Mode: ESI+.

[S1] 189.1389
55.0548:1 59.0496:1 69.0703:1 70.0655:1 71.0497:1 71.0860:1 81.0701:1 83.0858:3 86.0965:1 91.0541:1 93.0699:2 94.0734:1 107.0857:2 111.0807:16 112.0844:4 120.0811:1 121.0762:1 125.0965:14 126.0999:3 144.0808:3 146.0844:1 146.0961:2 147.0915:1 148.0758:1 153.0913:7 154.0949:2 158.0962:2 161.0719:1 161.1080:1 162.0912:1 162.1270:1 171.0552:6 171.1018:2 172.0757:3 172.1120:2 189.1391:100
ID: Tentative composition C12H17N2+. This scan alone may not settle the call. It comes off at 2.7 min.

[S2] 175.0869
60.9856:11 70.0656:24[C4H8N+ loss of C6H3NO] 82.0655:16[C5H8N+ loss of C5H3NO] 91.0550:18[C7H7+ loss of C3H4N2O] 96.0448:29[C5H6NO+ loss of C5H5N] 108.0811:16[C7H10N+ loss of C3HNO] 110.0605:60[C6H8NO+ loss of C4H3N] 117.0700:72[C9H9+ loss of CH2N2O] 128.9517:14 132.0810:76[C9H10N+ loss of HNCO] 134.0969:25 135.0824:17 135.0925:32 136.0764:36[C8H10NO+ loss of C2HN] 145.0963:14 149.0240:19 149.0709:18[C8H9N2O+ loss of C2H2] 149.0972:23 149.1075:100 150.0918:22 159.0918:20 159.1172:37 160.0763:50
ID: Tentative composition C10H11N2O+. It comes off at 2.8 min.

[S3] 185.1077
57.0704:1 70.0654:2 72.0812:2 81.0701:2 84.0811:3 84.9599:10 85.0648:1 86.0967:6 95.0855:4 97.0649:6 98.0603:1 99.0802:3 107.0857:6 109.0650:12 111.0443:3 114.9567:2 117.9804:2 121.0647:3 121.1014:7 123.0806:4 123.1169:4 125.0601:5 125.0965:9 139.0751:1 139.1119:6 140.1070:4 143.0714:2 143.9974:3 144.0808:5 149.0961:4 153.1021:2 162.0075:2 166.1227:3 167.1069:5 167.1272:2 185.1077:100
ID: Low-mass fragments fit 144.0808 C10H10N+, 123.1169 C9H15+, 121.1014 C9H13+, 107.0857 C8H11+, 95.0855 C7H11+, 81.0701 C6H9+, 57.0704 C4H9+. It comes off at 2.8 min.

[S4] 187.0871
55.0548:1 65.0295:1 69.0703:3 71.0496:2 81.0700:1 83.0855:4 86.0965:2 93.0699:2 101.0606:2 107.0859:3 109.0401:3 110.0432:2 111.0806:22 112.0840:2 120.0804:1 125.0963:20 126.0998:2 130.0655:100[C9H8N+ loss of C2H3NO] 131.0496:4[C9H7O+ loss of C2H4N2] 131.0691:5 132.0237:1 144.0812:3 146.0962:1 147.0919:2 148.0758:3 153.0917:11 158.1332:1 161.0711:3 161.1076:3 171.1022:3 172.0760:12 172.1126:2
ID: Ion C11H11N2O+, likely [M+H]+ of C11H10N2O; structure open. This scan alone may not settle the call. It comes off at 2.8 min.

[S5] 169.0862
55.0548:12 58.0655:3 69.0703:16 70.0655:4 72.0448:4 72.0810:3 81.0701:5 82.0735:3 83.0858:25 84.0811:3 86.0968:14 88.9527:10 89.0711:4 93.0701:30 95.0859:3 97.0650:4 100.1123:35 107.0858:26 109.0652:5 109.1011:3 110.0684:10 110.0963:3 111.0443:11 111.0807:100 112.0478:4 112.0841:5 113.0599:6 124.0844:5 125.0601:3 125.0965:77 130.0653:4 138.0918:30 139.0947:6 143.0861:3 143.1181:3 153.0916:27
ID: Precursor loses CO2 to 125.0965, C3H2O3 to 83.0858. Low-mass fragments fit 153.0916 C9H13O2+, 125.0965 C8H13O+, 113.0599 C6H9O2+, 111.0807 C7H11O+, 111.0443 C6H7O2+, 109.0652 C7H9O+, 107.0858 C8H11+, 93.0701 C7H9+, 83.0858 C6H11+, 81.0701 C6H9+, 69.0703 C5H9+, 55.0548 C4H7+. It comes off at 2.8 min.

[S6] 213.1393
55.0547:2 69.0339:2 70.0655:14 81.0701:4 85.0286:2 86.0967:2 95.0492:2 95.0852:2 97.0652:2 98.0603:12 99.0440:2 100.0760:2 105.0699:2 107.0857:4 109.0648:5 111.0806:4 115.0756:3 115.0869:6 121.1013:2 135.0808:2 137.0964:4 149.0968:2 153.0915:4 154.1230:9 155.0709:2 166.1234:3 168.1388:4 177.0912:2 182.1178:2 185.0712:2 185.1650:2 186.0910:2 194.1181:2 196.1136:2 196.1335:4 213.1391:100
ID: Tentative composition C14H17N2+. This scan alone may not settle the call. It comes off at 2.8 min.

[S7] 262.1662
57.0340:27[C3H5O+] 70.0655:13 81.0703:8[C6H9+ loss of C6H15NO5] 83.0495:8[C5H7O+ loss of C7H17NO4] 95.0859:8[C7H11+ loss of C5H13NO5] 97.0650:13[C6H9O+ loss of C6H15NO4] 99.0444:7[C5H7O2+ loss of C7H17NO3] 99.0806:100[C6H11O+ loss of C6H13NO4] 101.0598:36[C5H9O2+ loss of C7H15NO3] 109.0650:28[C7H9O+ loss of C5H15NO4] 109.0765:7 109.1013:15[C8H13+ loss of C4H11NO5] 111.0806:9[C7H11O+ loss of C5H13NO4] 113.0598:45[C6H9O2+ loss of C6H15NO3] 117.0548:10[C5H9O3+ loss of C7H15NO2] 120.0812:6 121.1014:15[C9H13+ loss of C3H11NO5] 123.0808:24[C8H11O+ loss of C4H13NO4] 127.0756:86[C7H11O2+ loss of C5H13NO3] 127.1124:7[C8H15O+ loss of C4H9NO4] 139.1125:11[C9H15O+ loss of C3H9NO4] 147.0444:22 149.0966:9[C10H13O+ loss of C2H11NO4] 165.1022:23 167.1063:26[C10H15O2+ loss of C2H9NO3] 169.0863:46[C9H13O3+ loss of C3H11NO2] 181.1225:8[C11H17O2+ loss of CH7NO3] 193.0977:47 195.1130:8 209.1537:8 217.0977:7 217.1337:10 217.1693:7 227.1279:11[C12H19O4+ loss of H2O + NH3] 245.1286:13 245.1664:13
ID: Tentative composition C12H24NO5+. This scan alone may not settle the call. It comes off at 2.9 min.

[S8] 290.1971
55.0547:6[C4H7+] 59.0497:7[C3H7O+] 70.0655:12 81.0703:7[C6H9+] 83.0493:6[C5H7O+] 95.0854:8[C7H11+ loss of C7H17NO5] 97.0651:21[C6H9O+ loss of C8H19NO4] 99.0440:9[C5H7O2+ loss of C9H21NO3] 101.0597:30[C5H9O2+ loss of C9H19NO3] 109.0651:20[C7H9O+ loss of C7H19NO4] 111.0443:15[C6H7O2+ loss of C8H21NO3] 111.0812:7[C7H11O+ loss of C7H17NO4] 113.0600:12[C6H9O2+ loss of C8H19NO3] 115.0754:7[C6H11O2+ loss of C8H17NO3] 116.0710:9 120.0810:7 121.1014:14[C9H13+ loss of C5H15NO5] 123.0806:18[C8H11O+ loss of C6H17NO4] 127.0756:34[C7H11O2+ loss of C7H17NO3] 137.0969:8[C9H13O+ loss of C5H15NO4] 139.1120:16[C9H15O+ loss of C5H13NO4] 147.0556:6 149.0960:8[C10H13O+ loss of C4H15NO4] 153.0913:7[C9H13O2+ loss of C5H15NO3] 156.8125:5 157.1228:6[C9H17O2+ loss of C5H11NO3] 165.1030:6 167.1069:18 169.0862:100 170.0892:7 185.1163:7 206.0519:5 227.1279:16[C12H19O4+ loss of C2H9NO] 237.1122:12 248.1397:6 255.1219:9
ID: Ion C14H28NO5+, likely [M+NH4]+ of C14H24O5; structure open. It comes off at 2.9 min.

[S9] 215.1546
70.0655:5[C4H8N+ loss of C10H11N] 72.0811:3[C4H10N+ loss of C10H9N] 84.0809:12[C5H10N+ loss of C9H9N] 86.0966:2[C5H12N+ loss of C9H7N] 88.1117:2[C5H14N+ loss of C9H5N] 91.0541:2[C7H7+ loss of C7H12N2] 95.0857:2[C7H11+ loss of C7H8N2] 96.0446:2 97.0650:8 99.0440:3 100.0757:2 105.0703:3[C8H9+ loss of C6H10N2] 109.0650:3 109.1012:4[C8H13+ loss of C6H6N2] 111.0437:2 111.0806:2 114.0915:6 117.0702:2[C9H9+ loss of C5H10N2] 121.1013:2[C9H13+ loss of C5H6N2] 122.0599:2 123.0806:7 137.0712:3 137.0968:2 137.1070:2[C8H13N2+ loss of C6H6] 139.0753:2 155.0819:2 168.1384:3 174.0909:2 179.1067:3 184.1126:20[C13H14N+ loss of CH5N] 196.1336:4 197.1111:2 198.1281:5[C14H16N+ loss of NH3] 215.1541:100[precursor]
ID: Tentative composition C14H19N2+. This scan alone may not settle the call. It comes off at 2.9 min.

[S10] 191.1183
70.0656:34[C4H8N+ loss of C7H7NO] 72.0813:23[C4H10N+ loss of C7H5NO] 94.0652:27[C6H8N+ loss of C5H7NO] 96.0806:25[C6H10N+ loss of C5H5NO] 98.0602:35[C5H8NO+ loss of C6H7N] 105.0698:55[C8H9+ loss of C3H6N2O] 119.8511:26 122.0606:25[C7H8NO+ loss of C4H7N] 122.0967:31[C8H12N+ loss of C3H3NO] 132.0814:33[C9H10N+ loss of C2H5NO] 134.0969:46[C9H12N+ loss of C2H3NO] 135.0442:33 135.0807:64[C9H11O+ loss of C2H4N2] 147.0815:38[C10H11O+ loss of CH4N2] 147.0929:28[C9H11N2+ loss of C2H4O] 147.1167:33 148.0759:36[C9H10NO+ loss of C2H5N] 148.1127:45[C10H14N+ loss of HNCO] 150.0912:26[C9H12NO+ loss of C2H3N] 150.1278:35 151.0863:45[C8H11N2O+ loss of C3H4] 151.1126:28[C10H15O+ loss of CN2] 151.9509:26 152.1062:29 162.0912:63[C10H12NO+ loss of CH3N] 164.1071:34[C10H14NO+ loss of HCN] 165.1026:40[C9H13N2O+ loss of C2H2] 165.1390:57 166.1229:35 167.1182:27 168.9523:22 174.0915:32[C11H12NO+ loss of NH3] 175.1111:31 176.0713:30 176.1073:52 176.1437:100
ID: Tentative composition C11H15N2O+. It comes off at 2.9 min.

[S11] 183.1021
67.0546:6[C5H7+ loss of C5H8O3] 69.0702:3 70.0656:6 71.0496:5[C4H7O+ loss of C6H8O2] 72.9376:11 81.0702:7[C6H9+ loss of C4H6O3] 84.0811:4 86.0966:3 90.9477:5 95.0493:14[C6H7O+ loss of C4H8O2] 95.0857:22[C7H11+ loss of C3H4O3] 97.9689:4 99.0444:3 101.9500:14 107.0857:12[C8H11+ loss of C2H4O3] 109.0651:4[C7H9O+ loss of C3H6O2] 109.1014:9[C8H13+ loss of C2H2O3] 113.0599:16[C6H9O2+ loss of C4H6O] 113.9640:100 119.0857:6[C9H11+ loss of CH2O2 + H2O] 119.9608:5 121.1016:8[C9H13+ loss of CH2O3] 123.0808:65[C8H11O+ loss of C2H4O2] 123.1171:22 124.0842:6 125.0598:5[C7H9O2+ loss of C3H6O] 125.0966:9[C8H13O+ loss of C2H2O2] 131.9746:13 137.0967:15[C9H13O+ loss of CH2O2] 138.0916:3 141.9591:30 147.0811:4 152.1073:9 159.9691:11 165.0912:12[C10H13O2+ loss of H2O] 166.1231:4
ID: Ion C10H15O3+, likely [M+H]+ of C10H14O3; structure open. It comes off at 2.9 min.

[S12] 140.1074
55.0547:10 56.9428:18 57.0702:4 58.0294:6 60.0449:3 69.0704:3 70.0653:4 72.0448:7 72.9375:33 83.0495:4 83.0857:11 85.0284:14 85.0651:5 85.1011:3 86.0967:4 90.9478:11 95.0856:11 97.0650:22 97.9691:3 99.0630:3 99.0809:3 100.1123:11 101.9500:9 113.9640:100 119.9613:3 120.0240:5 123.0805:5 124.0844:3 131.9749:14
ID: Tentative composition C8H14NO+. Some main peaks are unassigned, so the spectrum may be mixed. It comes off at 2.9 min.

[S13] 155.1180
54.0573:1 67.0545:2[C5H7+ loss of C3H8N2O] 69.0701:1[C5H9+ loss of C3H6N2O] 77.9410:1 85.0397:5[C3H5N2O+ loss of C5H10] 90.8583:1 95.0855:5[C7H11+ loss of CH4N2O] 96.0810:2[C6H10N+ loss of C2H5NO] 97.0648:3[C6H9O+ loss of C2H6N2] 99.0444:2 99.0554:6[C4H7N2O+ loss of C4H8] 109.0648:2[C7H9O+ loss of CH6N2] 109.1015:11 112.0754:1[C6H10NO+ loss of C2H5N] 112.1118:1[C7H14N+ loss of HNCO] 137.0962:2 140.9811:2 155.1180:100[precursor]
ID: Ion C8H15N2O+, likely [M+H]+ of C8H14N2O; structure open. It comes off at 3.0 min.
Candidates for C8H14N2O [M+H]+, with the chance of each: 4-pentyl-1,3-dihydroimidazol-2-one, CCCCCc1c[nH]c(=O)[nH]1, p=0.13; none of these, p=0.87

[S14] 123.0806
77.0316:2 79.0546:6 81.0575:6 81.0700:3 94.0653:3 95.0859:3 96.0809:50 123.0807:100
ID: Ion C8H11O+, likely [M+H]+ of C8H10O; structure open. It comes off at 3.0 min.

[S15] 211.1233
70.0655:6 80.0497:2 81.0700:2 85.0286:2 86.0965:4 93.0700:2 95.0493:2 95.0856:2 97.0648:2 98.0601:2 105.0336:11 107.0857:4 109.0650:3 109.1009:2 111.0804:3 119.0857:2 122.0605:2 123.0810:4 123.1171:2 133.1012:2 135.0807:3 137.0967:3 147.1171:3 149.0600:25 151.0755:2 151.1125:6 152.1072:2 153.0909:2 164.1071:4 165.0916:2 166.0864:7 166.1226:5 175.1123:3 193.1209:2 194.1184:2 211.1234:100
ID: Composition C14H15N2+; not identified further. This ion alone may not settle the call. It comes off at 3.0 min.

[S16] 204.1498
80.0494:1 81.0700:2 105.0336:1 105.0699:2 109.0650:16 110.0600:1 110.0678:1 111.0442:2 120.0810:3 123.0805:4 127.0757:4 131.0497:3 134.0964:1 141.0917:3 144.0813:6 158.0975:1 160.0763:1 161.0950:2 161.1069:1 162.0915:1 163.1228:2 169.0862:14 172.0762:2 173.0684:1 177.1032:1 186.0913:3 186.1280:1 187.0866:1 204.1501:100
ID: Low-mass fragments fit 163.1228 C10H15N2+, 144.0813 C10H10N+, 134.0964 C9H12N+, 120.0810 C8H10N+, 105.0699 C8H9+, 81.0700 C6H9+, 80.0494 C5H6N+. Possible markers: 120.0810 (phenylalanine immonium). It comes off at 3.0 min.

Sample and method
Organism or sample type: Homo sapiens
Acquired on: Q Exactive
Study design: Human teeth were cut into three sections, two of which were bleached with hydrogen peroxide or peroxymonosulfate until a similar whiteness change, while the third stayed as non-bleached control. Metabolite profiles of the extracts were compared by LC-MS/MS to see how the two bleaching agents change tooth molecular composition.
Material: tooth crown (enamel and dentin)
Method: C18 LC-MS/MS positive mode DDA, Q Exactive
Treatment: hydrogen peroxide bleaching
Data set: phase 3 300 human teeth samples
Keywords: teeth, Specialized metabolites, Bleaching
